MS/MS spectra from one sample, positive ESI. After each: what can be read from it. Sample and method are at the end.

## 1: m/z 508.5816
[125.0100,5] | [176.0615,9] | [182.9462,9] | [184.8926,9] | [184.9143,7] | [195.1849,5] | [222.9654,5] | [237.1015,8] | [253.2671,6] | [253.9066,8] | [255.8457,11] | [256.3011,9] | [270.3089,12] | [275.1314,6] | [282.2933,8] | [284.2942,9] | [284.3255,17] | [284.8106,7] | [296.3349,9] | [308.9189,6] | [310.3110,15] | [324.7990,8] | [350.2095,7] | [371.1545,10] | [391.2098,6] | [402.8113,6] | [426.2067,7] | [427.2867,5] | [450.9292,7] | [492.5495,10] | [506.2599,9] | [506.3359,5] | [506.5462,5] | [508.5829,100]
Best ion formula, uncertain: C35H74N+. Retention 9.9 min.

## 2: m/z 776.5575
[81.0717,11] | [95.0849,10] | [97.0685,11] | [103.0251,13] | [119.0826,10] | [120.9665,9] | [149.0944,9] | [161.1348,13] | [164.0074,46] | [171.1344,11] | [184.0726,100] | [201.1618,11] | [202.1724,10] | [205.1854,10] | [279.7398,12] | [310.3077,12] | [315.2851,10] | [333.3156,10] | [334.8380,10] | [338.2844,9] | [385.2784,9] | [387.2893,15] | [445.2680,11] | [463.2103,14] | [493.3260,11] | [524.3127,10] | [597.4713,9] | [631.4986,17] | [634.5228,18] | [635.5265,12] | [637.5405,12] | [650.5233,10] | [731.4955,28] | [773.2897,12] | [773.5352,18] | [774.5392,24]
Best ion formula, uncertain: C45H79NO7P+. Retention 10.7 min.

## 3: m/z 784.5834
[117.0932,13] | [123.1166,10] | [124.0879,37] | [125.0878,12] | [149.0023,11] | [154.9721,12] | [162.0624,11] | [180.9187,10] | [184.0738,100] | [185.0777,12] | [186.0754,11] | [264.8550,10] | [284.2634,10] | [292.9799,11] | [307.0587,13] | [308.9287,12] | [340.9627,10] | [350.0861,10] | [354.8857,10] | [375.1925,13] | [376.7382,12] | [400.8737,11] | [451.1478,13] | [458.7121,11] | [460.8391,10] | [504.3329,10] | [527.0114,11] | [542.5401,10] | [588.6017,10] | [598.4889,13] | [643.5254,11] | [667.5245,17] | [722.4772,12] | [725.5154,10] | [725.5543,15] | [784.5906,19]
Likely the lipid PC 36:3 (C44H82NO8P, [M+H]+). Retention 11.0 min.

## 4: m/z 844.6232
[86.0956,8] C5H12N+ | [111.1201,8] | [146.9783,16] | [181.2101,8] | [184.0722,100] | [184.1020,9] | [185.0815,9] C9H13O4+ | [186.0753,9] | [302.8407,8] | [397.1249,8] | [483.1617,7] | [542.4930,10] | [571.1528,8] | [618.1765,8] | [658.5488,7] | [659.5287,7] | [666.4800,8] C36H70NNaO6P+ | [667.5148,8] | [725.5527,20] | [726.5687,12] | [727.6261,8] | [755.5591,8] | [766.5658,8] | [780.5447,12] | [783.5318,7] | [784.5088,9] | [784.5764,10] C46H82NaO6P+• | [785.5587,12] | [785.6833,8] | [786.5962,11] C48H83O6P+• | [787.5499,9] | [787.6348,7] | [788.6617,8] | [789.6334,7] | [801.2842,7] | [844.6229,7] precursor
Best ion formula, uncertain: C48H88NNaO7P+. This ion alone may not settle the call. Retention 9.4 min.

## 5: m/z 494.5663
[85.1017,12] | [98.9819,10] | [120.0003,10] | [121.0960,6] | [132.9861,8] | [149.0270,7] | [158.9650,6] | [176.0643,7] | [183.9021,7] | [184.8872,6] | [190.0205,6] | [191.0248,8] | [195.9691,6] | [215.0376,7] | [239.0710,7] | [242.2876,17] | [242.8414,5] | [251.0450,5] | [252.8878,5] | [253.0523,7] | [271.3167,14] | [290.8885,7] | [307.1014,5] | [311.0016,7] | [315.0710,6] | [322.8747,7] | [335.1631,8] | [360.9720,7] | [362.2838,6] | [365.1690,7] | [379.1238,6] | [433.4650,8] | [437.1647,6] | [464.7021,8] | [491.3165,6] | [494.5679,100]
Best ion formula, uncertain: C34H72N+. A better scan would help confirm this. Retention 10.8 min.

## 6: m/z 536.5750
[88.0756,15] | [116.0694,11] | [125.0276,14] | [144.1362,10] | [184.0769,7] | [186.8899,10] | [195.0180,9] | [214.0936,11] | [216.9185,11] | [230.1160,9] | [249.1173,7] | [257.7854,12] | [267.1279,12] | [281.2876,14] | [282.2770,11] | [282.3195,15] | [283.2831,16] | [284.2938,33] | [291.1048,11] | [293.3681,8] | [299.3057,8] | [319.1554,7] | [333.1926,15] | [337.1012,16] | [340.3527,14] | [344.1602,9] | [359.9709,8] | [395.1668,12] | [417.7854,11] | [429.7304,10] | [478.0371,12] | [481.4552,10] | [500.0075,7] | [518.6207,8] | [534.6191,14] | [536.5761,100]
Best ion formula, uncertain: C36H74NO+. Some main peaks are unassigned, so the spectrum may be mixed. Retention 9.7 min.

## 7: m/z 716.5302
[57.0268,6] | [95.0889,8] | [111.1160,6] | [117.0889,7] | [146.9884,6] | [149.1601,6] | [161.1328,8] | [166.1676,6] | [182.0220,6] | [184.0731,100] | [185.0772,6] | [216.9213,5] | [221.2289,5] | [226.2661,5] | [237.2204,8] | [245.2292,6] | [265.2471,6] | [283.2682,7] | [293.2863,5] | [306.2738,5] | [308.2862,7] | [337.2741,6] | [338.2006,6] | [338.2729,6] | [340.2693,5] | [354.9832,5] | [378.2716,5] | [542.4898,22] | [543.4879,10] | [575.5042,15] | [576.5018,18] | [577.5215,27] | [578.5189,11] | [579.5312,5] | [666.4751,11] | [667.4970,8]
Fragments with one fitting formula: 161.1328 C12H17+, 111.1160 C8H15+. No confident formula. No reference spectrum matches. Retention 9.5 min.

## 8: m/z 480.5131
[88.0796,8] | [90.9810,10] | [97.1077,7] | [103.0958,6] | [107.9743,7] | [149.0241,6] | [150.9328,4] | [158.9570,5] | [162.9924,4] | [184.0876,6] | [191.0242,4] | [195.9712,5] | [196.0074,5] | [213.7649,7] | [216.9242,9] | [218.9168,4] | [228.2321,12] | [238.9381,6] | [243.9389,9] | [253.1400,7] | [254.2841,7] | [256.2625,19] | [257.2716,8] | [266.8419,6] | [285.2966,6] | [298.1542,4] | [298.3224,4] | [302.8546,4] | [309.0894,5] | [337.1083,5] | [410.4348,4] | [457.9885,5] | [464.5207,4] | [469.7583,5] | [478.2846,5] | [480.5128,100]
Best ion formula, uncertain: C32H66NO+. Retention 12.2 min.

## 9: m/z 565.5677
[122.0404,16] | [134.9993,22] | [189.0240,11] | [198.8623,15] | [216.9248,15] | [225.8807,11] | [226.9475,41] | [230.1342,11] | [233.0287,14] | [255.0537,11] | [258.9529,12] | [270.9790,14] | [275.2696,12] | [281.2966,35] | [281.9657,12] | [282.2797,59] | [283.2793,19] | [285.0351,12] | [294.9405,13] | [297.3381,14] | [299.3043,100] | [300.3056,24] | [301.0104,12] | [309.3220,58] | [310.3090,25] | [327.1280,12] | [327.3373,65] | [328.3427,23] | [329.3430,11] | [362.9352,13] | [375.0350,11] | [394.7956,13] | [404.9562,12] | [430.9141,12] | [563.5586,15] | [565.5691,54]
Best ion formula, uncertain: C36H73N2O2+. This spectrum alone may not be enough to confirm it. Some main peaks are unassigned, so the spectrum may be mixed. Retention 11.7 min.

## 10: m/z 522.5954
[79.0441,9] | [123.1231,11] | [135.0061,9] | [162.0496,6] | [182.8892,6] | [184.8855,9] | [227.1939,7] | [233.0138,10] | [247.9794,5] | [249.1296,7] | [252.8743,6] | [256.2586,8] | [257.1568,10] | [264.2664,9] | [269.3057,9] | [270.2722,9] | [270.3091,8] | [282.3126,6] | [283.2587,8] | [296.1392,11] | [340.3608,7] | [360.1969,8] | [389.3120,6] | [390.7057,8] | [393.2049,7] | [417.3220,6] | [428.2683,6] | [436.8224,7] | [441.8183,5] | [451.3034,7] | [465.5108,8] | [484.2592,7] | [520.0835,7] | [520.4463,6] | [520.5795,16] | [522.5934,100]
Best ion formula, uncertain: C36H76N+. Retention 10.0 min.

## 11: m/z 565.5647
[89.0617,8] | [104.0059,10] | [122.0335,6] | [134.0168,5] | [135.0036,6] | [150.0863,6] | [172.0404,6] | [176.0081,7] | [176.0688,7] | [182.8003,6] | [184.8866,5] | [184.9271,6] | [214.8996,7] | [223.9453,6] | [226.9522,10] | [240.2301,6] | [257.2681,6] | [275.0942,6] | [281.2931,15] C18H37N2+ | [281.3378,8] | [282.2762,49] | [283.2804,19] | [299.3032,12] | [303.9623,5] | [309.3246,27] C20H41N2+ | [309.3636,7] | [310.3102,100] C20H40NO+ | [311.3092,13] | [327.3346,27] C20H43N2O+ | [328.3380,11] | [346.0207,6] | [462.3930,6] | [518.5880,6] | [563.2646,6] | [563.4109,6] | [565.5609,14] precursor
Best ion formula, uncertain: C36H73N2O2+. Retention 11.8 min.
Ranked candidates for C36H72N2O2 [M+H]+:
  0.32 N-[2-(hexadecanoylamino)ethyl]octadecanamide, CCCCCCCCCCCCCCCCCC(=O)NCCNC(=O)CCCCCCCCCCCCCCC
  0.13 N-[4-(hexadecanoylamino)butyl]hexadecanamide, CCCCCCCCCCCCCCCC(=O)NCCCCNC(=O)CCCCCCCCCCCCCCC
  0.55 none of these

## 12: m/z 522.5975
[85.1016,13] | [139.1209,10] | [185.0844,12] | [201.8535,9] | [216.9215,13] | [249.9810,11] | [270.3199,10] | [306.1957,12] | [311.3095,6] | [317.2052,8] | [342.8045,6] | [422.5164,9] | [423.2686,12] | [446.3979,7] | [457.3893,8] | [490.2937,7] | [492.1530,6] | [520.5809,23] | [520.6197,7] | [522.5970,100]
Best ion formula, uncertain: C36H76N+. Retention 9.6 min.

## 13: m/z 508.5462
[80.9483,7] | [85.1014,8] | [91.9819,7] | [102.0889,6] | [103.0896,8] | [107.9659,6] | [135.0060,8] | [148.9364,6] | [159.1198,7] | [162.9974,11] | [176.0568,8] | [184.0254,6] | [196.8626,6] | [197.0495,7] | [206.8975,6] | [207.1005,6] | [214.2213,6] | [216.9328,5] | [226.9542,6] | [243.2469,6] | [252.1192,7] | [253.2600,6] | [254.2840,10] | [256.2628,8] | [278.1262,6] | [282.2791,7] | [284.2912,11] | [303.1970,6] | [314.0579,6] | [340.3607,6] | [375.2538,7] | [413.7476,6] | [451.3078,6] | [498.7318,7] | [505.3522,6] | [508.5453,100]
Best ion formula, uncertain: C34H70NO+. A better scan would help confirm this. Retention 12.7 min.

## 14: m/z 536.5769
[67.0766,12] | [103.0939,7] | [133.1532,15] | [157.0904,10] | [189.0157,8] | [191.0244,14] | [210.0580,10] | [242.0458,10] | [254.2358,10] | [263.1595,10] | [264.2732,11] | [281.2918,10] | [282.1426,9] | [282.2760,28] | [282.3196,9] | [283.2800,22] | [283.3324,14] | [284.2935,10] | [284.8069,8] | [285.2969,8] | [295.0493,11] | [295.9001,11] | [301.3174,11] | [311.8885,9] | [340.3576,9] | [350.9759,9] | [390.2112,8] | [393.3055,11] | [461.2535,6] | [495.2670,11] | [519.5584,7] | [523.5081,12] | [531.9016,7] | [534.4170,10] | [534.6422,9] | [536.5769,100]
Best ion formula, uncertain: C36H74NO+. A better scan would help confirm this. Some main peaks are unassigned, so the spectrum may be mixed. Retention 9.7 min.

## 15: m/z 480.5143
[81.0720,2] | [86.0617,2] | [88.0770,2] | [90.9767,2] | [93.0492,2] | [101.0955,2] C6H13O+ | [102.0910,2] C5H12NO+ | [116.1091,2] | [135.0017,2] | [149.1216,2] | [150.9356,2] | [158.0189,2] | [158.9653,2] | [171.9186,2] | [177.0865,2] | [184.0207,2] | [207.0955,2] | [214.2540,2] C14H32N+ | [216.9160,2] | [219.9038,3] | [220.0100,2] | [228.2331,7] C14H30NO+ | [229.2415,2] | [231.7901,2] | [254.2848,3] C17H36N+ | [256.2623,21] C16H34NO+ | [256.3033,2] | [257.2664,2] | [258.2761,2] | [262.3189,2] | [284.2957,3] C18H38NO+ | [313.1190,2] | [375.2204,2] | [455.6825,2] | [471.1220,2] | [480.5138,100] precursor
Best ion formula, uncertain: C32H66NO+. Retention 11.7 min.
Ranked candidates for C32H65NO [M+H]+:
  0.38 N-hexadecylhexadecanamide, CCCCCCCCCCCCCCCCNC(=O)CCCCCCCCCCCCCCC
  0.11 N-octadecyltetradecanamide, CCCCCCCCCCCCCCCCCCNC(=O)CCCCCCCCCCCCC
  0.08 N-tetradecyloctadecanamide, CCCCCCCCCCCCCCCCCC(=O)NCCCCCCCCCCCCCC
  0.43 none of these

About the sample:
Acquired on: maXis
Study design: Cross-sectional and some longitudinal sputum samples from adult patients were profiled by untargeted LC-MS/MS to relate sputum metabolome to disease severity and microbiome. Samples were extracted with ethyl acetate/methanol and with ethanol.
Method: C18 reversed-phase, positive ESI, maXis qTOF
Run type: blank
Data set: Cross Sectional CF Sputum Samples
